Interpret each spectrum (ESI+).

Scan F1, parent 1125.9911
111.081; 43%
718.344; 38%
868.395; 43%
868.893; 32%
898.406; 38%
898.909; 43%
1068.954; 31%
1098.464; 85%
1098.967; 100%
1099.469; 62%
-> Fragments with one fitting formula: 111.081 C7H11O+. No formula scored well. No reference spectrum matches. Eluted at 7.7 min.

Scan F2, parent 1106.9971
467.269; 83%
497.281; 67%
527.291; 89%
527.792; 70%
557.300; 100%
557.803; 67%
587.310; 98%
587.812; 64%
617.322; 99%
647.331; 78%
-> No formula scored well. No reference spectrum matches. Eluted at 7.7 min.

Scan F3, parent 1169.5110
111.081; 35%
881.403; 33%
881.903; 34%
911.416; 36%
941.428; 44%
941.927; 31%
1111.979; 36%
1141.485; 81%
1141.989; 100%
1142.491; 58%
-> Fragments with one fitting formula: 111.081 C7H11O+. No formula scored well. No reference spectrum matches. Eluted at 7.8 min.

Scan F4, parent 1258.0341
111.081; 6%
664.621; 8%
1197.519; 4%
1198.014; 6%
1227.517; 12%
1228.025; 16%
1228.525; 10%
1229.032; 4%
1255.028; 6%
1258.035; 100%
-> Precursor loses CH2O to 1228.025, C2H4O2 to 1198.014. Fragments with one fitting formula: 111.081 C7H11O+. No formula scored well. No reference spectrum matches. Eluted at 7.9 min.

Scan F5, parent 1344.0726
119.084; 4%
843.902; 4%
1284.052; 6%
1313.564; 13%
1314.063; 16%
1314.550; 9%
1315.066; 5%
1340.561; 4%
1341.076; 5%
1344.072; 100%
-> Precursor loses CH2O to 1314.063, C2H4O2 to 1284.052. No formula scored well. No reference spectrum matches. Eluted at 8.0 min.

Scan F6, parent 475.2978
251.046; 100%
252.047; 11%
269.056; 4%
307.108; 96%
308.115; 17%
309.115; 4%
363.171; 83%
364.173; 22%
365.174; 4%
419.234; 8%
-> Ion C28H44O4P+, likely [M+H]+ of C28H43O4P; structure open. Eluted at 8.3 min.

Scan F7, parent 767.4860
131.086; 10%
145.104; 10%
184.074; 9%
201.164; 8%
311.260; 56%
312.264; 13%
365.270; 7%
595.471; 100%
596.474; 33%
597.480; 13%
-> Composition C42H72O10P+; not identified further. Eluted at 8.5 min.

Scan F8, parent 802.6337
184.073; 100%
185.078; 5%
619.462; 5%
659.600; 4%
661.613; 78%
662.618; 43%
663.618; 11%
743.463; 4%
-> Composition C45H89NO8P+; not identified further. This scan alone may not settle the call. Eluted at 9.3 min.
Fragment ions: m/z 661.613 C43H81O4+ | m/z 659.600 C43H79O4+ | m/z 184.073 C5H15NO4P+

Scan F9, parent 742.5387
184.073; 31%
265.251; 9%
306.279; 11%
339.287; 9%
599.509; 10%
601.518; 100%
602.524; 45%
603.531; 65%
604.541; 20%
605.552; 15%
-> Composition C41H77NO8P+; not identified further. Likely class: Glycerophospholipids. This scan alone may not settle the call. Eluted at 9.7 min.
Fragment ions: m/z 605.552 C39H73O4+ | m/z 601.518 C39H69O4+ | m/z 306.279 C20H36NO+ | m/z 184.073 C5H15NO4P+

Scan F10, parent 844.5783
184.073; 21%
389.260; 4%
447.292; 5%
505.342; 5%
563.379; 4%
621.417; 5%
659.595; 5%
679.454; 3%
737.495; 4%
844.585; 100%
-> Tentative composition C47H84NNaO8P+. This ion alone may not settle the call. Eluted at 10.5 min.
Fragment ions: m/z 844.585 C47H84NNaO8P+ (precursor) | m/z 621.417 C35H60NO6P+• | m/z 505.342 C28H51NaO4P+

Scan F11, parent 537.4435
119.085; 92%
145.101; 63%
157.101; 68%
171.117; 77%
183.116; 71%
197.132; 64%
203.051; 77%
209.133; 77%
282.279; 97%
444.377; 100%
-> Fragments with one fitting formula: 171.117 C13H15+, 157.101 C12H13+, 145.101 C11H13+, 119.085 C9H11+. No formula scored well. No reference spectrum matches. Eluted at 10.6 min.

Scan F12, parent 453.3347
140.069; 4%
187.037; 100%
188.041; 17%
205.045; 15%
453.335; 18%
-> Tentative composition C28H46NaO3+. Eluted at 10.6 min.
Chance of each structure for C28H46O3 [M+Na]+: Cc1c(O)cc2c(c1C=O)OC(C)(CCCC(C)CCCC(C)CCCC(C)C)CC2, p=11% | Cc1cc(O)c(C=O)c2c1OC(C)(CCCC(C)CCCC(C)CCCC(C)C)CC2, p=10% | CC(=O)c1c(O)ccc2c1OC(C)(CCCC(C)CCCC(C)CCCC(C)C)CC2, p=6% | CC(=O)c1cc2c(cc1O)OC(C)(CCCC(C)CCCC(C)CCCC(C)C)CC2, p=4% | something else, p=69%
Fragment ions: m/z 453.335 C28H46NaO3+ (precursor) | m/z 187.037 C9H8NaO3+

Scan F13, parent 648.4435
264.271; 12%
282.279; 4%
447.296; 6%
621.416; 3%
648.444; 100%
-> Tentative composition C39H63NNaO3S+. This scan alone may not settle the call. Eluted at 11.4 min.

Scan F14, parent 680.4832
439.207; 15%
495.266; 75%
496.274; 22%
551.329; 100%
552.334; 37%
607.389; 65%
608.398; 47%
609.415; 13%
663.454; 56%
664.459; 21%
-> Likely Tris(2,4-di-tert-butylphenyl)phosphate, CC(C)(C)c1ccc(OP(=O)(Oc2ccc(C(C)(C)C)cc2C(C)(C)C)Oc2ccc(C(C)(C)C)cc2C(C)(C)C)c(C(C)(C)C)c1 (C42H63O4P, [M+NH4]+). Eluted at 11.8 min.
Chance of each structure for C42H63O4P [M+NH4]+: Tris(2,4-di-tert-butylphenyl)phosphate, CC(C)(C)c1ccc(OP(=O)(Oc2ccc(C(C)(C)C)cc2C(C)(C)C)Oc2ccc(C(C)(C)C)cc2C(C)(C)C)c(C(C)(C)C)c1, p=80% | something else, p=20%
Fragment ions: m/z 663.454 C42H64O4P+ (NH3 lost) | m/z 608.398 C38H57O4P+• | m/z 551.329 C34H48O4P+ | m/z 496.274 C30H41O4P+• | m/z 495.266 C30H40O4P+

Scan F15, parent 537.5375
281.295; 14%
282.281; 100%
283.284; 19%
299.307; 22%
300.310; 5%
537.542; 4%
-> Composition C34H69N2O2+; not identified further. Eluted at 12.0 min.

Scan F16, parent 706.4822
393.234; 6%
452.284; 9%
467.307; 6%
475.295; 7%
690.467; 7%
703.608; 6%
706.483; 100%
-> Tentative composition C40H69NO7P+. This scan alone may not settle the call. Eluted at 12.2 min.

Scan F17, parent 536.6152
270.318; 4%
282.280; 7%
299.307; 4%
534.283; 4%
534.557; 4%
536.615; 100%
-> Tentative composition C37H78N+. This scan alone may not settle the call. Eluted at 12.5 min.

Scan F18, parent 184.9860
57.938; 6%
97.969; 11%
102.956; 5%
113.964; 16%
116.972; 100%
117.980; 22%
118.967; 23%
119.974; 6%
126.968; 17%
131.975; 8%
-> Likely inorganic or metal-containing ion. Eluted at 13.3 min.

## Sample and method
Source given for the study: food metagenome
MS platform: maXis
Extract: ethanol
Material: food and beverage
Method: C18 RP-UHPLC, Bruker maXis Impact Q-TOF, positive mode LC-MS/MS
Dataset: Global Foodomics dataset 3500
Keywords: food
